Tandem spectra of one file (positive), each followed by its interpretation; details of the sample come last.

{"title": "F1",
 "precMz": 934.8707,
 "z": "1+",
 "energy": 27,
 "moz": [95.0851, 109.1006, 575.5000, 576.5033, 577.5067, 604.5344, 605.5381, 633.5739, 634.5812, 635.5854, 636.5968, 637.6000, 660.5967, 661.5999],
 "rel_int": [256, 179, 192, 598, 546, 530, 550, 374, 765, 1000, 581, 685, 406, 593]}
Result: Tentative composition C59H114NO6+. What was isolated is the M+2 isotope of that ion. (p = 0.75). Retention time: 15.7 min.

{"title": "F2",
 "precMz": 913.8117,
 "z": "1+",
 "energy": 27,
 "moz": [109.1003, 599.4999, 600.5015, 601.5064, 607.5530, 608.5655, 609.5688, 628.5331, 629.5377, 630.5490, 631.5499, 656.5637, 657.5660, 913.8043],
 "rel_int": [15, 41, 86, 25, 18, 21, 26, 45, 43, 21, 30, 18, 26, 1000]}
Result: Tentative composition C57H108NaO6+. Retention time: 15.7 min.

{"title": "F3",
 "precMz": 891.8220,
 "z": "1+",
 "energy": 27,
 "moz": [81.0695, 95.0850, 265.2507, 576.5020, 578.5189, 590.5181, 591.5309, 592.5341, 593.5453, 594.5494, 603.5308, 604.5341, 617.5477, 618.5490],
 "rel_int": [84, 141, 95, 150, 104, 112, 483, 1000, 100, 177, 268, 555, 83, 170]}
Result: Tentative composition C56H108NO6+. Retention time: 15.8 min.

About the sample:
Source: Helicoverpa armigera
Instrument: Thermo Fusion Tribrid Orbitrap
Method: positive mode
Time: early response (0.5-6 h)
Medium: artificial diet
Material: whole larvae
Treatment: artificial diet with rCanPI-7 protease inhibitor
Run details: sample source: Early
Title: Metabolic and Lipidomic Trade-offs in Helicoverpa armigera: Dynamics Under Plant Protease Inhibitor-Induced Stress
